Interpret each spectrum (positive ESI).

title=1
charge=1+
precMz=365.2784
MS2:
[70.0654,12] C4H8N+;[71.0858,22] C5H11+;[72.0812,29] C4H10N+;[84.0811,10] C5H10N+;[99.0806,15] C6H11O+;[126.0527,13] C4H9NNaO2+;[138.1280,14] C9H16N+;[204.1748,49];
[205.1785,9];[267.2066,100];[268.2101,13];[330.2786,17];[347.3065,26];[365.2752,68] C19H38N2NaO3+ (precursor)
Result: Tentatively Lauramidopropyl betaine, CCCCCCCCCCCC(=O)NCCC[N+](C)(C)CC(=O)[O-] or a related isomer (C19H38N2O3, [M+Na]+). This ion alone may not settle the call. Confidence 0.70. Retention 4.3 min.

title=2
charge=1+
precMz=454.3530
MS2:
[81.0701,60] C6H9+;[95.0856,100] C7H11+;[107.0856,60] C8H11+;[109.1013,53] C8H13+;[121.1011,47] C9H13+;[135.1168,48] C10H15+;[145.1014,61] C11H13+;[147.1168,49] C11H15+;
[149.0962,47] C10H13O+;[149.1328,49] C11H17+;[159.1170,71] C12H15+;[161.1323,47] C12H17+;[175.1483,62] C13H19+;[187.1483,54] C14H19+
Result: Tentative composition C26H48NO5+. Confidence 0.88. Retention 4.3 min.
Ranked candidates for C26H44O5 [M+NH4]+: CCC1C(O)C2C3CCC(C(C)CCC(=O)O)C3(C)CC(O)C2C2(C)CCC(O)CC12, p=9%; CCOC(=O)CCC(C)C1CCC2C3C(O)C(O)C4CC(O)CCC4(C)C3CCC12C, p=7%; other, p=84%

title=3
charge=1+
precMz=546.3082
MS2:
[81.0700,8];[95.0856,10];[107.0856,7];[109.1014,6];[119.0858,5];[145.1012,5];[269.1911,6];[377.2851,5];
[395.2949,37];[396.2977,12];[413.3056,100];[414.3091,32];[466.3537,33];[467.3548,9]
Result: Tentative composition C27H48NO8S+. A better scan would help confirm this. Retention 4.3 min.

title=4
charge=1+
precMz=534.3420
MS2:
[95.0857,34] C7H11+;[109.1014,36] C8H13+;[119.0856,30] C9H11+;[121.1015,30] C9H13+;[133.1014,28] C10H13+;[173.1328,46] C13H17+;[175.1484,100] C13H19+;[187.1484,41] C14H19+;
[215.1432,27] C15H19O+;[407.2956,29] C28H39O2+;[425.3052,31] C28H41O3+;[453.2997,58] C29H41O4+ (CH7NO3 lost);[471.3106,82] C29H43O5+ (CH5NO2 lost);[517.3141,35] C30H45O7+ (NH3 lost)
Result: C30H48NO7+; most likely C30H44O7 as [M+NH4]+. No structure assigned. Confidence 0.74. Retention 4.3 min.

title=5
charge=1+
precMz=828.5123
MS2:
[85.0286,50] C4H5O2+;[97.0286,26] C5H5O2+;[115.0392,10] C5H7O3+;[127.0391,23] C6H7O3+;[157.0498,18] C7H9O4+;[175.0603,100] C7H11O5+;[176.0637,6];[337.1129,3]
Result: C43H74NO14+; most likely C43H70O14 as [M+NH4]+. No structure assigned. Confidence 0.88. Retention 4.4 min.

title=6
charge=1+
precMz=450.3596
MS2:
[81.0701,8] C6H9+;[95.0857,10] C7H11+;[107.0857,7] C8H11+;[119.0856,7] C9H11+;[123.1171,7] C9H15+;[145.1014,11] C11H13+;[159.1170,11] C12H15+;[213.1635,10] C16H21+;
[227.1799,8] C17H23+;[255.2121,7];[397.3104,100] C27H41O2+ (2 H2O + NH3 lost);[398.3137,33];[415.3210,34] C27H43O3+ (H2O + NH3 lost);[416.3252,12]
Result: C27H48NO4+; most likely C27H44O4 as [M+NH4]+. No structure assigned. Class: Steroids and steroid derivatives. Confidence 0.90. Retention 4.4 min.
Ranked candidates for C27H44O4 [M+NH4]+: 3beta,7alpha-Dihydroxy-5-cholestenoate, CC(CCCC(C)C1CCC2C3C(O)C=C4CC(O)CCC4(C)C3CCC12C)C(=O)O, p=17%; CC(CCCC(C)C1CCC2C3=CCC4CC(O)CCC4(C)C3CC(O)C21C)C(=O)O (in silico), p=3%; other, p=80%

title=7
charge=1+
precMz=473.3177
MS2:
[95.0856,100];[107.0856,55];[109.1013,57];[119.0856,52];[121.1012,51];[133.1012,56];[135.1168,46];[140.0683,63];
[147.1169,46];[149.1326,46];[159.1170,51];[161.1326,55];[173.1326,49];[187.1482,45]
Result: Small ions: 173.1326 C13H17+, 161.1326 C12H17+, 159.1170 C12H15+, 149.1326 C11H17+, 147.1169 C11H15+, 135.1168 C10H15+, 133.1012 C10H13+, 121.1012 C9H13+, 119.0856 C9H11+, 109.1013 C8H13+, 107.0856 C8H11+, 95.0856 C7H11+. Formula: undetermined. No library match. Retention 4.4 min.

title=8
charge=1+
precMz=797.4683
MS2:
[85.0286,31] C4H5O2+;[91.0391,22] C3H7O3+;[95.0856,38] C7H11+;[109.1013,38] C8H13+;[135.1169,20] C10H15+;[141.0183,100] C6H5O4+;[149.1326,22] C11H17+;[163.0603,29] C6H11O5+;
[163.1483,21] C12H19+;[177.1640,21] C13H21+;[189.1639,20] C14H21+;[203.1796,39] C15H23+;[423.3625,49] C30H47O+;[441.3729,31] C30H49O2+
Result: Tentatively Soyasaponin III, CC1(C)CC(O)C2(C)CCC3(C)C(=CCC4C5(C)CCC(OC6OC(C(=O)O)C(O)C(O)C6OC6OC(CO)C(O)C(O)C6O)C(C)(CO)C5CCC43C)C2C1 or a related isomer (C42H68O14, [M+H]+). Confidence 0.52. Retention 4.4 min.
Ranked candidates for C42H68O14 [M+H]+: Soyasaponin III, CC1(C)CC(O)C2(C)CCC3(C)C(=CCC4C5(C)CCC(OC6OC(C(=O)O)C(O)C(O)C6OC6OC(CO)C(O)C(O)C6O)C(C)(CO)C5CCC43C)C2C1, p=29%; other, p=71%

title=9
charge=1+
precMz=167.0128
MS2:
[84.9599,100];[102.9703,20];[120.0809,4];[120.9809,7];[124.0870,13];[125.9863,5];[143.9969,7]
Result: Likely calcium adduct ion: CaC5H7N2O2+. Confidence 0.86. Retention 4.5 min.

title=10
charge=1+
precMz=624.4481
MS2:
[95.0857,42] C7H11+;[147.1169,31] C11H15+;[149.1326,35] C11H17+;[161.1327,28] C12H17+;[175.1482,40] C13H19+;[177.1638,36] C13H21+;[189.1638,48] C14H21+;[201.1637,35] C15H21+;
[207.1745,49] C14H23O+;[215.1798,35] C16H23+;[421.3466,53];[439.3572,100];[440.3605,31];[457.3681,49] C30H49O3+
Result: C35H62NO8+; most likely C35H58O8 as [M+NH4]+. No structure assigned. Confidence 0.99. Retention 4.5 min.
Ranked candidates for C35H58O8 [M+NH4]+: CC1(C)CC2C3=CCC4C5(C)CCC(O)C(C)(CO)C5CCC4(C)C3(C)CCC2(C)C(OC2OCC(O)C(O)C2O)C1O, p=13%; CC1(C)CC2C3=CCC4C5(C)CCC(O)C(C)(CO)C5CCC4(C)C3(C)CCC2(C)C(O)C1OC1OCC(O)C(O)C1O, p=5%; other, p=82%

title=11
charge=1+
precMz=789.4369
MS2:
[86.0970,8];[87.0259,7];[163.0008,8] C6H4NaO4+;[181.0107,16] C6H6NaO5+;[239.0528,35] C9H12NaO6+;[251.0540,9];[313.0528,32] C11H14NaO9+;[331.0640,100];
[332.0174,8];[332.0666,11];[427.4546,8] C28H59O2+;[481.3685,8];[789.4360,14] C41H66NaO13+ (precursor)
Result: C41H66NaO13+; most likely C41H66O13 as [M+Na]+. No structure assigned. Confidence 0.78. Retention 4.5 min.

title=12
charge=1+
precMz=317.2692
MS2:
[69.0703,77] C5H9+;[81.0701,57] C6H9+;[83.0857,76] C6H11+;[95.0856,57] C7H11+;[97.1012,100] C7H13+;[107.0857,33] C8H11+;[109.1013,48] C8H13+;[111.1167,45] C8H15+;
[121.1014,38] C9H13+;[135.1172,37] C10H15+;[245.2262,41] C18H29+ (H8O4 lost);[263.2375,47] C18H31O+ (3 H2O lost);[281.2480,29] C18H33O2+ (2 H2O lost);[295.6754,44]
Result: [M+H]+ of C18H36O4; probably 9,10-Dihydroxystearic acid, CCCCCCCCC(O)C(O)CCCCCCCC(=O)O or a near isomer. Confidence 0.83. Retention 4.5 min.

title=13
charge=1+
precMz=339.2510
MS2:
[69.0703,16] C5H9+;[81.0703,15] C6H9+;[95.0858,23] C7H11+;[107.0858,12] C8H11+;[109.1013,16] C8H13+;[119.0858,6] C9H11+;[121.1012,15] C9H13+;[135.1168,7] C10H15+;
[159.1174,12] C12H15+;[161.1327,7] C12H17+;[256.1401,12];[257.1467,7];[321.2600,27];[339.2527,100] C18H36NaO4+ (precursor)
Result: Ion formula C18H36NaO4+; adduct and structure open. This ion alone may not settle the call. Confidence 0.98. Retention 4.5 min.

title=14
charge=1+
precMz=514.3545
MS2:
[81.0702,8] C6H9+;[95.0856,8] C7H11+;[109.1015,8] C8H13+;[119.0859,4] C9H11+;[121.1013,9] C9H13+;[135.1171,7] C10H15+;[145.1024,6] C11H13+;[149.0969,9] C10H13O+;
[185.1335,6] C14H17+;[187.1489,8] C14H19+;[199.1485,6] C15H19+;[473.3271,10] C26H49O5S+ (C2H3N lost);[497.3271,10] C28H49O5S+ (NH3 lost);[514.3542,100] C28H52NO5S+ (precursor)
Result: Tentative composition C28H52NO5S+. A better scan would help confirm this. Confidence 0.77. Retention 4.6 min.

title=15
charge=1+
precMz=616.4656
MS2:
[57.0340,8] C3H5O+;[59.0497,100] C3H7O+;[60.0530,2];[99.0806,2];[101.0963,2];[115.0754,4];[117.0911,38] C6H13O2+;[175.1329,15] C9H19O3+;
[233.1753,4] C12H25O4+
Result: Likely PPG (10), CC(O)COC(C)COC(C)COC(C)COC(C)COC(C)COC(C)COC(C)COC(C)COC(C)CO (C30H62O11, [M+NH4]+). Class: Organooxygen compounds. Confidence 0.81. Retention 4.6 min.
Ranked candidates for C30H62O11 [M+NH4]+: PPG (10), CC(O)COC(C)COC(C)COC(C)COC(C)COC(C)COC(C)COC(C)COC(C)COC(C)CO, p=81%; CC(O)COC(C)COC(C)COC(C)COC(C)COCC(C)OCC(C)OCC(C)OCC(C)OCC(C)O, p=6%; other, p=13%

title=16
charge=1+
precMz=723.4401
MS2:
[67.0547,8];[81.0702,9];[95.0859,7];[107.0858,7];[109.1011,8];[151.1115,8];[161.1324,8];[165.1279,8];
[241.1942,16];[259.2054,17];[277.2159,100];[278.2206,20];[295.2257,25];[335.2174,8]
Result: Small ions: 161.1324 C12H17+, 109.1011 C8H13+, 107.0858 C8H11+, 95.0859 C7H11+, 81.0702 C6H9+, 67.0547 C5H7+. Formula: undetermined. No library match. Retention 4.6 min.

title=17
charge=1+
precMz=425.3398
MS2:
[57.0340,100] C3H5O+;[59.0496,36] C3H7O+;[81.0702,36] C6H9+;[95.0858,54] C7H11+;[107.0854,31] C8H11+;[109.1013,36] C8H13+;[118.0865,64];[119.0857,28] C9H11+;
[121.1013,31] C9H13+;[133.1013,32] C10H13+;[149.0964,47] C10H13O+;[157.1225,47] C9H17O2+;[353.2495,33] C24H33O2+ (C5H12 lost);[371.2580,50]
Result: Ion formula C29H45O2+; adduct and structure open. A better scan would help confirm this. Confidence 0.95. Retention 4.6 min.
Ranked candidates: CC(=O)C1CCC2(C=O)CCC3(C)C(CCC4C5(C)CCC(O)C(C)(C)C5CCC43C)C12 as [M+H-H2O]+, p=8%; C=C(C)C1CCC2(C=O)CCC3(C)C(CCC4C5(C)CCC(=O)C(C)C5CCC43C)C12 as [M+H]+, p=6%; other, p=86%

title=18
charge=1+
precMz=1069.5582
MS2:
[71.0495,29] C4H7O+;[85.0286,94] C4H5O2+;[95.0856,37] C7H11+;[109.1013,29] C8H13+;[127.0390,58] C6H7O3+;[129.0546,24] C6H9O3+;[141.0182,40] C6H5O4+;[145.0496,100] C6H9O4+;
[177.1639,24] C13H21+;[201.1638,31] C15H21+;[203.1796,29] C15H23+;[217.1952,28] C16H25+;[405.3518,24] C30H45+;[423.3624,84] C30H47O+
Result: [M+H]+ of C54H84O21; probably Soyasaponin bg, CC1=C(O)C(=O)CC(OC2CC(C)(C)CC3C4=CCC5C6(C)CCC(OC7OC(C(=O)O)C(O)C(O)C7OC7OC(CO)C(O)C(O)C7OC7OC(C)C(O)C(O)C7O)C(C)(CO)C6CCC5(C)C4(C)CCC23C)O1 or a near isomer. Confidence 0.89. Retention 4.6 min.
Ranked candidates: Soyasaponin bg, CC1=C(O)C(=O)CC(OC2CC(C)(C)CC3C4=CCC5C6(C)CCC(OC7OC(C(=O)O)C(O)C(O)C7OC7OC(CO)C(O)C(O)C7OC7OC(C)C(O)C(O)C7O)C(C)(CO)C6CCC5(C)C4(C)CCC23C)O1 as [M+H]+, p=21%; Primulic acid, CC1OC(OC2C(OC3CCC4(C)C(CCC5(C)C4CC=C4C6CC(C)(C)CCC6(CO)C(O)CC45C)C3(C)C)OC(C(=O)O)C(OC3OC(COC4OC(CO)C(O)C(O)C4O)C(O)C(O)C3O)C2O)C(O)C(O)C1O as [M+H-2H2O]+, p=3%; other, p=76%

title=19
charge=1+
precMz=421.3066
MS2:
[67.0547,19] C5H7+;[81.0702,32] C6H9+;[95.0856,36] C7H11+;[107.0856,23] C8H11+;[109.1013,37] C8H13+;[114.0915,45] C6H12NO+;[119.0856,20] C9H11+;[131.1181,27] C6H15N2O+;
[133.1012,20] C10H13+;[147.0804,23] C10H11O+;[175.0755,20] C11H11O2+;[273.1852,20] C18H25O2+;[403.2955,100] C24H39N2O3+ (H2O lost);[404.2990,31]
Result: C24H41N2O4+; most likely C24H40N2O4 as [M+H]+. No structure assigned. A better scan would help confirm this. Confidence 0.75. Retention 4.6 min.

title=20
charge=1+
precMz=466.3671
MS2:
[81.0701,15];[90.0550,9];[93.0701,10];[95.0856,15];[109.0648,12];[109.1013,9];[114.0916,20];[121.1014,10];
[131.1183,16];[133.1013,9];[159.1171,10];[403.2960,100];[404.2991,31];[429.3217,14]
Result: Tentative composition C31H48NO2+. This ion alone may not settle the call. Retention 4.6 min.

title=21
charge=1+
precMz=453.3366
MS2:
[95.0856,29] C7H11+;[107.0856,16] C8H11+;[109.1013,29] C8H13+;[111.0806,15] C7H11O+;[121.1013,19] C9H13+;[140.0683,100];[159.1171,17] C12H15+;[161.1327,17] C12H17+;
[173.1327,16] C13H17+;[187.1483,23] C14H19+;[189.1640,15] C14H21+;[201.1640,19] C15H21+;[203.1796,18] C15H23+;[453.3370,22] C30H45O3+ (precursor)
Result: Ion formula C30H45O3+; adduct and structure open. Confidence 1.00. Retention 4.6 min.

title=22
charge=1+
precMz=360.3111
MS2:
[67.0547,43] C5H7+;[81.0701,67] C6H9+;[95.0856,64] C7H11+;[107.0856,18] C8H11+;[109.1014,49] C8H13+;[121.1013,30] C9H13+;[123.1169,41] C9H15+;[135.1167,23] C10H15+;
[163.0758,29];[173.1174,23] C9H17O3+;[261.2214,32] C18H29O+ (C2H13NO3 lost);[279.2319,100] C18H31O2+ (C2H11NO2 lost);[280.2350,25];[297.2422,31] C18H33O3+ (C2H9NO lost)
Result: C20H42NO4+; most likely C20H38O4 as [M+NH4]+. No structure assigned. Confidence 0.86. Retention 4.7 min.

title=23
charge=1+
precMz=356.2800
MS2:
[60.0449,25] C2H6NO+;[67.0546,10] C5H7+;[81.0701,22] C6H9+;[95.0856,27] C7H11+;[107.0856,8] C8H11+;[109.1013,17] C8H13+;[121.1012,12] C9H13+;[135.1169,12] C10H15+;
[147.1169,11] C11H15+;[149.1326,8] C11H17+;[161.1326,10] C12H17+;[296.2581,8] C18H34NO2+ (C2H4O2 lost);[314.2683,14] C18H36NO3+ (C2H2O lost);[356.2799,100] C20H38NO4+ (precursor)
Result: C20H38NO4+; most likely C20H37NO4 as [M+H]+. No structure assigned. Confidence 0.75. Retention 4.7 min.

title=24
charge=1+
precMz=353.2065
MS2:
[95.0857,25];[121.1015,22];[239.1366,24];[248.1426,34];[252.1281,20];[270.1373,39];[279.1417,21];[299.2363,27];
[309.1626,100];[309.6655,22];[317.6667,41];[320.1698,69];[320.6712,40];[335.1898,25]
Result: Small ions: 121.1015 C9H13+, 95.0857 C7H11+. Formula: undetermined. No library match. Retention 4.7 min.

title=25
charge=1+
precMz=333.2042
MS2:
[67.0547,3] C5H7+;[81.0702,4] C6H9+;[83.0855,1] C6H11+;[91.0542,2] C7H7+;[95.0857,4] C7H11+;[107.0856,1] C8H11+;[109.1014,3] C8H13+;[121.1012,2] C9H13+;
[133.1009,2] C10H13+;[135.1168,1] C10H15+;[149.0599,19] C9H9O2+;[150.0634,3];[279.2312,5];[333.2036,100] C18H30NaO4+ (precursor)
Result: C18H30NaO4+; most likely C18H30O4 as [M+Na]+. No structure assigned. Confidence 0.75. Retention 4.7 min.

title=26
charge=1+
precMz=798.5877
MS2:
[145.1012,11] C11H13+;[149.1327,4] C11H17+;[215.1798,4];[309.2572,52] C23H33+;[310.2604,11];[319.2415,4];[337.2525,14] C24H33O+;[338.2559,3];
[355.2635,45] C24H35O2+;[356.2666,10];[373.2741,69] C24H37O3+;[374.2773,14];[391.2846,100] C24H39O4+;[392.2878,21]
Result: [2M+NH4]+ of C24H38O4; probably 12-Ketolithocholic acid, CC(CCC(=O)O)C1CCC2C3CCC4CC(O)CCC4(C)C3CC(=O)C12C or a near isomer. This ion alone may not settle the call. Confidence 0.78. Retention 4.7 min.

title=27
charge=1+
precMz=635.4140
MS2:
[95.0856,48] C7H11+;[109.1013,43] C8H13+;[121.1013,26] C9H13+;[135.1169,25] C10H15+;[141.0183,100] C6H5O4+;[149.1326,23] C11H17+;[161.1327,25] C12H17+;[163.1484,27] C12H19+;
[175.1483,24] C13H19+;[177.1639,26] C13H21+;[189.1639,25] C14H21+;[203.1797,47] C15H23+;[217.1954,23] C16H25+;[423.3625,42] C30H47O+
Result: C36H59O9+; most likely C36H58O9 as [M+H]+. No structure assigned. Confidence 0.89. Retention 4.8 min.
Ranked candidates for C36H58O9 [M+H]+: soyasapogenol B 3-O-beta-glucuronide, CC1(C)CC(O)C2(C)CCC3(C)C(=CCC4C5(C)CCC(OC6OC(C(=O)O)C(O)C(O)C6O)C(C)(CO)C5CCC43C)C2C1, p=17%; other, p=83%

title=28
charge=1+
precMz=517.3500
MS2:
[67.0545,3] C5H7+;[81.0699,9] C6H9+;[93.0696,6] C7H9+;[95.0853,10] C7H11+;[97.1010,3] C7H13+;[107.0853,6] C8H11+;[109.1006,9] C8H13+;[121.1007,7] C9H13+;
[125.0957,7] C8H13O+;[189.1114,9] C9H17O4+;[277.2147,3];[315.1927,3] C18H28NaO3+;[499.3372,17] C29H48NaO5+ (H2O lost);[517.3464,100] C29H50NaO6+ (precursor)
Result: Tentative composition C29H50NaO6+. A better scan would help confirm this. Confidence 0.72. Retention 4.8 min.

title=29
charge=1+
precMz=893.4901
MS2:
[85.0286,30] C4H5O2+;[95.0856,42] C7H11+;[101.0235,22] C4H5O3+;[109.1013,37] C8H13+;[127.0391,69] C6H7O3+;[141.0183,55] C6H5O4+;[145.0497,95] C6H9O4+;[177.1639,26] C13H21+;
[201.1639,40] C15H21+;[203.1797,36] C15H23+;[217.1954,27] C16H25+;[405.3518,24] C30H45+;[423.3625,100] C30H47O+;[424.3655,32]
Result: Tentative composition C47H73O16+. Confidence 0.72. Retention 4.8 min.

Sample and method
Organism or sample type: Mus musculus
MS platform: Q Exactive
This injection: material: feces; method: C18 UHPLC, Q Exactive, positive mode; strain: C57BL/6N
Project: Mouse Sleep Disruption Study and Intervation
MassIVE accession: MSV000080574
